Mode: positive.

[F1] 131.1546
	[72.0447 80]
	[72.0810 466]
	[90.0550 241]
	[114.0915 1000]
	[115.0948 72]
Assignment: Likely formula C7H18N2 ([M+H]+, ion C7H19N2+). Much of the strong signal is not assigned to this ion. RT = 14 s

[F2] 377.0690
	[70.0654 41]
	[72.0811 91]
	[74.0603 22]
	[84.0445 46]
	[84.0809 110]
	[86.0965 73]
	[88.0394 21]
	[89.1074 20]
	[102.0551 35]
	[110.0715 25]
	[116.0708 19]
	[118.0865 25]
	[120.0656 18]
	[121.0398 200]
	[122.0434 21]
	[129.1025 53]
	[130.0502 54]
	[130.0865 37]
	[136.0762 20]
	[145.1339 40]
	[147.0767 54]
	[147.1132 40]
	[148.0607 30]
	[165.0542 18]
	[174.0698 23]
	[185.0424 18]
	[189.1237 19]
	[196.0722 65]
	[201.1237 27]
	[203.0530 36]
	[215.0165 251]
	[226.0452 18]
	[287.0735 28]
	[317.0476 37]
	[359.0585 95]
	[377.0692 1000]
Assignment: Mass differences fit H2O to 359.0585, C2H4O2 to 317.0476, C6H10O5 to 215.0165. Fragments with one fitting formula: 148.0607 C5H10NO4+, 147.1132 C6H15N2O2+, 147.0767 C5H11N2O3+, 145.1339 C7H17N2O+, 136.0762 C8H10NO+, 130.0865 C6H12NO2+, 130.0502 C5H8NO3+, 129.1025 C6H13N2O+, 120.0656 C4H10NO3+, 118.0865 C5H12NO2+, 116.0708 C5H10NO2+, 110.0715 C5H8N3+, 102.0551 C4H8NO2+, 89.1074 C4H13N2+, 88.0394 C3H6NO2+, 86.0965 C5H12N+, 84.0809 C5H10N+, 84.0445 C4H6NO+, 74.0603 C3H8NO+, 72.0811 C4H10N+, 70.0654 C4H8N+. Commonly read as 86.0965 (leucine or isoleucine immonium), 84.0809 (lysine or pipecolate immonium), 84.0445 (glutamate or glutamine fragment), though other structures fit. Candidate ion formulas, none certain: C10H13N6O10+ (92% of fragment height). RT = 20 s

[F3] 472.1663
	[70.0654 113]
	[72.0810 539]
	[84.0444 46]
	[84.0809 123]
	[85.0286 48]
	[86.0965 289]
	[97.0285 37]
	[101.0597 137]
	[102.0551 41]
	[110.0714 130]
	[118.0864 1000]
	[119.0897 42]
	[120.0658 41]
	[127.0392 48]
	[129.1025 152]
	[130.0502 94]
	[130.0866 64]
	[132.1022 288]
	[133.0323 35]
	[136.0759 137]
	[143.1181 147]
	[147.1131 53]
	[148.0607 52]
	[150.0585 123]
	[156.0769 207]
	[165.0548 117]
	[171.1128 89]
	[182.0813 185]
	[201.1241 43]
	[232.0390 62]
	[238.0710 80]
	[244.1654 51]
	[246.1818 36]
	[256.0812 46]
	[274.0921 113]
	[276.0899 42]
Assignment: Fragments with one fitting formula: 171.1128 C8H15N2O2+, 156.0769 C6H10N3O2+, 148.0607 C5H10NO4+, 147.1131 C6H15N2O2+, 143.1181 C7H15N2O+, 136.0759 C8H10NO+, 132.1022 C6H14NO2+, 130.0866 C6H12NO2+, 130.0502 C5H8NO3+, 129.1025 C6H13N2O+, 118.0864 C5H12NO2+, 110.0714 C5H8N3+, 101.0597 C5H9O2+, 86.0965 C5H12N+, 84.0809 C5H10N+, 72.0810 C4H10N+, 70.0654 C4H8N+. Commonly read as 86.0965 (leucine or isoleucine immonium), though other structures fit. RT = 20 s

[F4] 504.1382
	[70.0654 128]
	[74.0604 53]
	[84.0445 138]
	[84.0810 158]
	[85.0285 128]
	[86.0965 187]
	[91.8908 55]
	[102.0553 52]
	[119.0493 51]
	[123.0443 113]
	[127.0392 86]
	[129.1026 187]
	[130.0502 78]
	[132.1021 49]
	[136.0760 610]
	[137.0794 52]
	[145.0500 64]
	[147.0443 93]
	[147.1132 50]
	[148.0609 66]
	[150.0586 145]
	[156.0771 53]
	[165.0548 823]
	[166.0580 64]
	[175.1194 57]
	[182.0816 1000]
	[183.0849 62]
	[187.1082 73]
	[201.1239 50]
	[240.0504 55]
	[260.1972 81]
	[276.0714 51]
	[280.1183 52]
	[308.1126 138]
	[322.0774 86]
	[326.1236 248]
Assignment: Fragments with one fitting formula: 156.0771 C6H10N3O2+, 148.0609 C5H10NO4+, 145.0500 C6H9O4+, 136.0760 C8H10NO+, 130.0502 C5H8NO3+, 129.1026 C6H13N2O+, 127.0392 C6H7O3+, 123.0443 C7H7O2+, 102.0553 C4H8NO2+, 86.0965 C5H12N+, 85.0285 C4H5O2+, 84.0810 C5H10N+, 84.0445 C4H6NO+, 74.0604 C3H8NO+, 70.0654 C4H8N+. Commonly read as 136.0760 (tyrosine immonium), 86.0965 (leucine or isoleucine immonium), 84.0810 (lysine or pipecolate immonium), though other structures fit. Candidate ion formulas, none certain: C19H27N3O11P+ (96% of fragment height); C24H23N3NaO8+ (92% of fragment height). RT = 20 s

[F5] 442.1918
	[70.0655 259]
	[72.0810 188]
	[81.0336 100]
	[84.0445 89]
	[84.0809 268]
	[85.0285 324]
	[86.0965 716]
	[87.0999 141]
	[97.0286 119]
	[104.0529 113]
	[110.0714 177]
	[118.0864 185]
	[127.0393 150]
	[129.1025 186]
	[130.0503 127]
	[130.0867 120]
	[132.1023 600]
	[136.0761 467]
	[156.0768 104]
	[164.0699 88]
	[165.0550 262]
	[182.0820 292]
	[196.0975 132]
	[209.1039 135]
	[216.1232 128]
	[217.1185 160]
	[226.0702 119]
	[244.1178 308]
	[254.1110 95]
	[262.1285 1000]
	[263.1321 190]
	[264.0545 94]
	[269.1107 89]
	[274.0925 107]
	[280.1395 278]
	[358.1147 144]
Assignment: Tentative composition C17H32NO12+. (p = 0.78). RT = 20 s.
Possible structures for C17H31NO12 [M+H]+ (probability): CC(C)C(N)C(=O)OC1C(OC2(CO)OC(CO)C(O)C2O)OC(CO)C(O)C1O: 0.08; CC(C)C(N)C(=O)C1(O)C(OC2C(CO)OC(O)C(O)C2O)OC(CO)C(O)C1O: 0.04; something else: 0.88
Peak assignments: 70.0655: C4H8N+; 72.0810: C4H10N+; 81.0336: C5H5O+; 84.0445: C4H6NO+; 84.0809: C5H10N+; 85.0285: C4H5O2+; 86.0965: C5H12N+; 97.0286: C5H5O2+; 118.0864: C5H12NO2+; 127.0393: C6H7O3+; 130.0503: C5H8NO3+; 130.0867: C6H12NO2+; 132.1023: C6H14NO2+; 136.0761: C8H10NO+; 164.0699: C9H10NO2+; 165.0550: C9H9O3+; 182.0820: C9H12NO3+; 196.0975: C10H14NO3+; 216.1232: C10H18NO4+; 244.1178: C11H18NO5+; 262.1285: C11H20NO6+; 280.1395: C11H22NO7+; 358.1147: C15H20NO9+ (loss of C2H12O3)

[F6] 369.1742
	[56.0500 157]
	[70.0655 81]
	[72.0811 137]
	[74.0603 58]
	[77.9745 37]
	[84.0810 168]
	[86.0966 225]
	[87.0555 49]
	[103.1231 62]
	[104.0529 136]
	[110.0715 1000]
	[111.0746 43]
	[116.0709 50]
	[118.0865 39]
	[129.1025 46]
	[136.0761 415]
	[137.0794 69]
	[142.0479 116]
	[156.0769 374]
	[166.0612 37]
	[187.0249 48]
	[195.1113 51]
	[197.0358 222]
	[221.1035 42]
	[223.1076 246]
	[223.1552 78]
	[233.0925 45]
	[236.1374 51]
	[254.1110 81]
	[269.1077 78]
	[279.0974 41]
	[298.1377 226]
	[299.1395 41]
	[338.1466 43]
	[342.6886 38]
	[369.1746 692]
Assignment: Fragments with one fitting formula: 156.0769 C6H10N3O2+, 136.0761 C8H10NO+, 110.0715 C5H8N3+, 103.1231 C5H15N2+, 86.0966 C5H12N+, 84.0810 C5H10N+, 74.0603 C3H8NO+, 72.0811 C4H10N+, 70.0655 C4H8N+, 56.0500 C3H6N+. Commonly read as 136.0761 (tyrosine immonium), 110.0715 (histidine immonium), 86.0966 (leucine or isoleucine immonium), though other structures fit. RT = 29 s

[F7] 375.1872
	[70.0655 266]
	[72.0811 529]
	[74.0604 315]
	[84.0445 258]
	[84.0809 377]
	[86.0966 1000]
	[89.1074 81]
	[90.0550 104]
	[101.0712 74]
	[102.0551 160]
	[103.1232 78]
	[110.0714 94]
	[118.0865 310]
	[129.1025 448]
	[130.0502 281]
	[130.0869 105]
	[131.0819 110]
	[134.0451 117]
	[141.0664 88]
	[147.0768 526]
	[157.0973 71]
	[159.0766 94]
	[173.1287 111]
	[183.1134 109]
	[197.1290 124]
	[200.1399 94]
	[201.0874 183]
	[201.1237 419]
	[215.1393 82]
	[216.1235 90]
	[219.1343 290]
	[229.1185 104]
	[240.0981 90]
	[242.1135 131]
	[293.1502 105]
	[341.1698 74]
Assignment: Likely formula C15H26N4O7 ([M+H]+, ion C15H27N4O7+). (p = 0.81). RT = 29 s.
Peak assignments: 70.0655: C4H8N+; 72.0811: C4H10N+; 74.0604: C3H8NO+; 84.0445: C4H6NO+; 84.0809: C5H10N+; 86.0966: C5H12N+; 89.1074: C4H13N2+; 90.0550: C3H8NO2+; 101.0712: C4H9N2O+; 102.0551: C4H8NO2+; 103.1232: C5H15N2+; 110.0714: C5H8N3+; 118.0865: C5H12NO2+; 129.1025: C6H13N2O+; 130.0502: C5H8NO3+; 130.0869: C6H12NO2+; 131.0819: C5H11N2O2+; 134.0451: C4H8NO4+; 141.0664: C6H9N2O2+; 147.0768: C5H11N2O3+; 157.0973: C7H13N2O2+; 159.0766: C6H11N2O3+; 173.1287: C8H17N2O2+; 183.1134: C9H15N2O2+; 197.1290: C10H17N2O2+; 200.1399: C9H18N3O2+; 201.0874: C8H13N2O4+; 201.1237: C9H17N2O3+; 215.1393: C10H19N2O3+; 216.1235: C10H18NO4+; 219.1343: C9H19N2O4+; 229.1185: C10H17N2O4+; 240.0981: C10H14N3O4+; 242.1135: C10H16N3O4+

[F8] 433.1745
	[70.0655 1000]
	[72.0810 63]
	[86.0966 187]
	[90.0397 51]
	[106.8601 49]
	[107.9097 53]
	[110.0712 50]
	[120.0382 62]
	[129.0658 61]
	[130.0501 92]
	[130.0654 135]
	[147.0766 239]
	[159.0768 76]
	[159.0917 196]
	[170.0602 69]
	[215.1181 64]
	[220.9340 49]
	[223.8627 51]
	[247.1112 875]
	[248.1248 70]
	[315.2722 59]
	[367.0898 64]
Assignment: Fragments with one fitting formula: 159.0917 C10H11N2+, 159.0768 C6H11N2O3+, 147.0766 C5H11N2O3+, 130.0654 C9H8N+, 130.0501 C5H8NO3+, 129.0658 C5H9N2O2+, 110.0712 C5H8N3+, 86.0966 C5H12N+, 72.0810 C4H10N+, 70.0655 C4H8N+. Commonly read as 159.0917 (tryptophan immonium), 86.0966 (leucine or isoleucine immonium), 70.0655 (proline immonium), though other structures fit. RT = 52 s

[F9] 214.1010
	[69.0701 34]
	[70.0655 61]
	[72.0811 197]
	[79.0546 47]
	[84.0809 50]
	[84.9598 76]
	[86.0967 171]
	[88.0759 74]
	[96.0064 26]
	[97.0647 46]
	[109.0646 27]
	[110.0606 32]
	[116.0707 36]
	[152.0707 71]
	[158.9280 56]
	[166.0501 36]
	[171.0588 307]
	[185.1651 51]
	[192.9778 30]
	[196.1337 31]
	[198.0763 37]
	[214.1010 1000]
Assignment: Fragments with one fitting formula: 110.0606 C6H8NO+, 109.0646 C7H9O+, 97.0647 C6H9O+, 88.0759 C4H10NO+, 86.0967 C5H12N+, 84.0809 C5H10N+, 79.0546 C6H7+, 72.0811 C4H10N+, 70.0655 C4H8N+, 69.0701 C5H9+. Commonly read as 86.0967 (leucine or isoleucine immonium), 84.0809 (lysine or pipecolate immonium), 70.0655 (proline immonium), though other structures fit. Candidate ion formulas, none certain: C9H16N3OS+ (62% of fragment height). RT = 52 s

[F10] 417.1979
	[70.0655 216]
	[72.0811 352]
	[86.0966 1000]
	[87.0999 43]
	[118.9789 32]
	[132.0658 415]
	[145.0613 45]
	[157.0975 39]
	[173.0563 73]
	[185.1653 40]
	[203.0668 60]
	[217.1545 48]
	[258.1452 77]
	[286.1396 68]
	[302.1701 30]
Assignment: Likely formula C17H28N4O8 ([M+H]+, ion C17H29N4O8+). (p = 0.86). RT = 63 s.
Peak assignments: 70.0655: C4H8N+; 72.0811: C4H10N+; 86.0966: C5H12N+; 132.0658: C5H10NO3+; 145.0613: C5H9N2O3+; 173.0563: C6H9N2O4+; 185.1653: C10H21N2O+; 203.0668: C7H11N2O5+; 217.1545: C10H21N2O3+; 258.1452: C11H20N3O4+; 286.1396: C12H20N3O5+

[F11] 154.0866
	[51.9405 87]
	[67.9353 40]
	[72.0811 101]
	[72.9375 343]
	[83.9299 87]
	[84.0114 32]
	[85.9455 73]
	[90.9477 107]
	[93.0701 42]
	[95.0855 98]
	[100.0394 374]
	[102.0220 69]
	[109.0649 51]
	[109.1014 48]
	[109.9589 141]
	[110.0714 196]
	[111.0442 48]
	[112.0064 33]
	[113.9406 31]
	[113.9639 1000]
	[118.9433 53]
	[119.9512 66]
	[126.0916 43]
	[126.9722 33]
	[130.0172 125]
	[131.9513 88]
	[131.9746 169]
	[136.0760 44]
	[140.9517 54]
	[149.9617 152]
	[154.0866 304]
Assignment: Tentative composition C8H12NO2+. May be an in-source fragment. RT = 79 s

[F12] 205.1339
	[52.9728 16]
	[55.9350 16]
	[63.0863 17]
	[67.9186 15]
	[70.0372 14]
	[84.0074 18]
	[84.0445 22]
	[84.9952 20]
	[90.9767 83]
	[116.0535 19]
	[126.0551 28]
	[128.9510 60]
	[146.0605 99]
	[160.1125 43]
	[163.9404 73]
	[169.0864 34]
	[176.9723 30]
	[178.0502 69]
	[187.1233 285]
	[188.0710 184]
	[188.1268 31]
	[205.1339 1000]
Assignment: Tentative composition C12H17N2O+. RT = 84 s

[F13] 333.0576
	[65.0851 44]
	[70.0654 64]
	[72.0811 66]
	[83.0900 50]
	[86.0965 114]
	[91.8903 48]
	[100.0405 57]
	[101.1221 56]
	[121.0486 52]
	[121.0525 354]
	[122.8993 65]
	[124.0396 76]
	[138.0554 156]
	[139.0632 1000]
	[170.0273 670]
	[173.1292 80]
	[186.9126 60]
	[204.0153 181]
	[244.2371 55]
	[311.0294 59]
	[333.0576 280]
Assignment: Mass differences fit C5H7NO3 to 204.0153. Candidate ion formulas, none certain: C12H17N2O5S2+ (67% of fragment height). Top candidate: [M+H]+ of C12H16N2O5S2. If C12H17N2O5S2+: main product ions: 204.0153 C7H10NO2S2+, 170.0273 C7H8NO2S+, 138.0554 C7H8NO2+, 124.0396 C6H6NO2+, 86.0965 C5H12N+, 72.0811 C4H10N+, 70.0654 C4H8N+. RT = 86 s

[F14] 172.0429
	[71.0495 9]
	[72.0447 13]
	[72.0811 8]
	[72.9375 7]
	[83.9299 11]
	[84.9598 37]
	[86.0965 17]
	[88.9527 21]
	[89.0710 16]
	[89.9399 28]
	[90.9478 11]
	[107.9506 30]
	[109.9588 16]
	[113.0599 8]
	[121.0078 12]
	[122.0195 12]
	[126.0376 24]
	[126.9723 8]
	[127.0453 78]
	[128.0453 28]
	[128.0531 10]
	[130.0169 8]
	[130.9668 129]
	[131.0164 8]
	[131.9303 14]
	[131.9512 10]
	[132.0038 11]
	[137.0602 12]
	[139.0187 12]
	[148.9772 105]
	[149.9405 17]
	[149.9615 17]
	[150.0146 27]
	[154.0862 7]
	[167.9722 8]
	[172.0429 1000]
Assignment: Tentative composition C7H10NO2S+. This spectrum alone may not be enough to confirm it. RT = 87 s

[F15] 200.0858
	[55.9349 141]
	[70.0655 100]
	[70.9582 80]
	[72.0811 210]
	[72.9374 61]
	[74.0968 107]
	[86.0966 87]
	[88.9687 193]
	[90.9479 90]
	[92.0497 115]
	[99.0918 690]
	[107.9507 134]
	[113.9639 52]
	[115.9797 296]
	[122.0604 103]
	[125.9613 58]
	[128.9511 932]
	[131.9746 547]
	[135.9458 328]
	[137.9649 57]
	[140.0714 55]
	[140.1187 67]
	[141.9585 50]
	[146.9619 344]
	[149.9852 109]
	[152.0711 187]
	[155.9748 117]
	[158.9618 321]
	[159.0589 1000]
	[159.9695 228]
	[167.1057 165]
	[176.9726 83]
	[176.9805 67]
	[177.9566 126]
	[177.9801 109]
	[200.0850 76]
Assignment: Likely iron adduct ion: FeC9H20O+. (p = 0.93). RT = 114 s

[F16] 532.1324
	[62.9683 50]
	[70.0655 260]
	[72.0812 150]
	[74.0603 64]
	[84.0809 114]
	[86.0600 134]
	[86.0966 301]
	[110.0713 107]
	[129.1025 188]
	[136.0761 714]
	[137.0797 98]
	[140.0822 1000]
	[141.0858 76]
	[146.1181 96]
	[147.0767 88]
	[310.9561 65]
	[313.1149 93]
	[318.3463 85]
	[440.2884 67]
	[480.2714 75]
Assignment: Fragments with one fitting formula: 147.0767 C5H11N2O3+, 146.1181 C7H16NO2+, 140.0822 C6H10N3O+, 136.0761 C8H10NO+, 129.1025 C6H13N2O+, 110.0713 C5H8N3+, 86.0966 C5H12N+, 86.0600 C4H8NO+, 84.0809 C5H10N+, 74.0603 C3H8NO+, 72.0812 C4H10N+, 70.0655 C4H8N+. Commonly read as 136.0761 (tyrosine immonium), 86.0966 (leucine or isoleucine immonium), 70.0655 (proline immonium), though other structures fit. RT = 133 s

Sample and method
Organism or sample type: Homo sapiens
Acquired on: Q Exactive
Preparation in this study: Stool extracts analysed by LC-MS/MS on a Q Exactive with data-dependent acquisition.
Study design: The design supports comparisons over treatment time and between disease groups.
Clinical group: Crohn's disease
Material: feces
Time: week 2
Study: Untargeted Metabolomics Samples UCSD
Keywords: untargeted metabolomics, LCMS
Repository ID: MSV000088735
